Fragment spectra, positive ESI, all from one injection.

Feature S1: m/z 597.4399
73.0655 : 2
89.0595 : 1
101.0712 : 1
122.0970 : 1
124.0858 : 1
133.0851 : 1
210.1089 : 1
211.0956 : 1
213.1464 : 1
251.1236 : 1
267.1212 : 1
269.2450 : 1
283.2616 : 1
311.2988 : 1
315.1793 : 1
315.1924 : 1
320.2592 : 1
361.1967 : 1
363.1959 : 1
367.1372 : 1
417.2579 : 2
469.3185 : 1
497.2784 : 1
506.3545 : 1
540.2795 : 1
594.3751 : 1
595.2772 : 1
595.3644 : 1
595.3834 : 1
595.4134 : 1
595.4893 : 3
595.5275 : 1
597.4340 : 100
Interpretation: By mass alone: 122.0970 C8H12N+, 101.0712 C4H9N2O+, 89.0595 C4H9O2+, 73.0655 C4H9O+. Possible markers: 89.0595 (polyethylene glycol unit). No formula scored well. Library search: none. Retention time: 3245 s.

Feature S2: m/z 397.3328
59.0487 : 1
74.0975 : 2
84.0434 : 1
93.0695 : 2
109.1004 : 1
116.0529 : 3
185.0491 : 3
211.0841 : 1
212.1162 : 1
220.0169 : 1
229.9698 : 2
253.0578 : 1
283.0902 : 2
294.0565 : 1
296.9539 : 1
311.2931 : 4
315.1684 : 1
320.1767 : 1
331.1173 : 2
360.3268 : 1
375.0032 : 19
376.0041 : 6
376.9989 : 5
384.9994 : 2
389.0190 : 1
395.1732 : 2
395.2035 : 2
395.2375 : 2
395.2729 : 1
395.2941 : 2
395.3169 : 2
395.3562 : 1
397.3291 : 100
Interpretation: By mass alone: 93.0695 C7H9+, 59.0487 C3H7O+. No formula scored well. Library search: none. Retention time: 3257 s.

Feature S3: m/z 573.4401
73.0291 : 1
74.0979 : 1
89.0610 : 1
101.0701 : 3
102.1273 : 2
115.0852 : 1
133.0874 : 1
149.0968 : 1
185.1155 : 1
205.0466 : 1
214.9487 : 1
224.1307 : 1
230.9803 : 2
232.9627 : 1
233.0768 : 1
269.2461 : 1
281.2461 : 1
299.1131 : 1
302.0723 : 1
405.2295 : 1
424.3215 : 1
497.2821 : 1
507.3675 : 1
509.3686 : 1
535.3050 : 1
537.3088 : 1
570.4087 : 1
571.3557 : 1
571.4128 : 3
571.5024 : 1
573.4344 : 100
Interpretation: By mass alone: 149.0968 C10H13O+, 102.1273 C6H16N+, 73.0291 C3H5O2+. No formula scored well. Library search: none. Retention time: 3249 s.

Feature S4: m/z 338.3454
60.0813 : 15 C3H10N+
67.0550 : 24 C5H7+
69.0700 : 51 C5H9+
71.0853 : 13 C5H11+
71.0884 : 14
74.0965 : 21 C4H12N+
81.0697 : 23 C6H9+
83.0855 : 71 C6H11+
85.0657 : 23 C5H9O+
86.0595 : 19 C4H8NO+
90.0619 : 12
93.0701 : 26 C7H9+
95.0863 : 33 C7H11+
97.0649 : 20 C6H9O+
97.1016 : 64 C7H13+
100.0752 : 22 C5H10NO+
109.1006 : 11 C8H13+
111.1173 : 27 C8H15+
121.1016 : 27 C9H13+
128.1079 : 17 C7H14NO+
132.9871 : 12
135.1178 : 27 C10H15+
142.1222 : 15 C8H16NO+
149.1349 : 28
156.1366 : 12
191.1779 : 24
199.9657 : 22
200.1994 : 12
209.0783 : 19
247.2428 : 49
265.2525 : 39 C18H33O+
265.2762 : 11
282.2793 : 100 C18H36NO+
283.2812 : 25
299.1070 : 12
336.2465 : 28
Interpretation: C22H44NO+; most likely C22H43NO as [M+H]+. No structure assigned. Retention time: 3246 s.

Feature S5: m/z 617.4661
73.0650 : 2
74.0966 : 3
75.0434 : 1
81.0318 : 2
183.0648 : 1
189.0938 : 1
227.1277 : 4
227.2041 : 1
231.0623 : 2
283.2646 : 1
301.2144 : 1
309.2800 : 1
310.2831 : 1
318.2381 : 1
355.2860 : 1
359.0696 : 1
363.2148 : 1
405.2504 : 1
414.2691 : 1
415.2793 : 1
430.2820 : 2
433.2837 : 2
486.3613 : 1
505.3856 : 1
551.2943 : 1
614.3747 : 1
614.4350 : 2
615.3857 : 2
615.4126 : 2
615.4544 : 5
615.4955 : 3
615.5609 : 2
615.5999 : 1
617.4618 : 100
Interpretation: By mass alone: 74.0966 C4H12N+, 73.0650 C4H9O+. No formula scored well. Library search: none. Retention time: 3244 s.

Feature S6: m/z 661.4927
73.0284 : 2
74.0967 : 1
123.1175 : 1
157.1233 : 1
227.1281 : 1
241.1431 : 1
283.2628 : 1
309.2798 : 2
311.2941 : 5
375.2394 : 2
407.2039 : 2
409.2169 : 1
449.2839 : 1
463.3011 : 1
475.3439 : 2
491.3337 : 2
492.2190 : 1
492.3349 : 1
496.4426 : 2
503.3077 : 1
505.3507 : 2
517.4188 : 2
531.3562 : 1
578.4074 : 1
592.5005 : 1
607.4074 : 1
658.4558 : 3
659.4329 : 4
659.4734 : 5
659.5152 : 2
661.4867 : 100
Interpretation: By mass alone: 123.1175 C9H15+, 74.0967 C4H12N+, 73.0284 C3H5O2+. No formula scored well. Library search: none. Retention time: 3242 s.

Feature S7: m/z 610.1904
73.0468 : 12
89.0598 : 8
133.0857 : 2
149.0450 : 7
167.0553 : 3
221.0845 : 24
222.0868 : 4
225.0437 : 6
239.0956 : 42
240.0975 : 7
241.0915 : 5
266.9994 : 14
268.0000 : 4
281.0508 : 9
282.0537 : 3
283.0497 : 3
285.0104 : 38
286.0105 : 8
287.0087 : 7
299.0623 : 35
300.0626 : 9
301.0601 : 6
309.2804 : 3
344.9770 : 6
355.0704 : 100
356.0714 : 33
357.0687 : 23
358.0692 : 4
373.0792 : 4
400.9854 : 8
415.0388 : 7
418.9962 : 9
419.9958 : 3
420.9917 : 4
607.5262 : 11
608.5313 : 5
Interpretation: Likely siloxane background ion. This scan alone may not settle the call. Retention time: 3248 s.

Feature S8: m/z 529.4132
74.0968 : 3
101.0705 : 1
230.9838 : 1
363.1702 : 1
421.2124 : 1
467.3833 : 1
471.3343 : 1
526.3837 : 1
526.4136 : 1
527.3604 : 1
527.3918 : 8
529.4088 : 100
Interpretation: By mass alone: 101.0705 C4H9N2O+, 74.0968 C4H12N+. No formula scored well. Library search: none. Retention time: 3252 s.

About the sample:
MS platform: maXis
Preparation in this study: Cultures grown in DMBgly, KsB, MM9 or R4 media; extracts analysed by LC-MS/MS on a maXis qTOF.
Sample: medium: MM9; run type: medium control
Title: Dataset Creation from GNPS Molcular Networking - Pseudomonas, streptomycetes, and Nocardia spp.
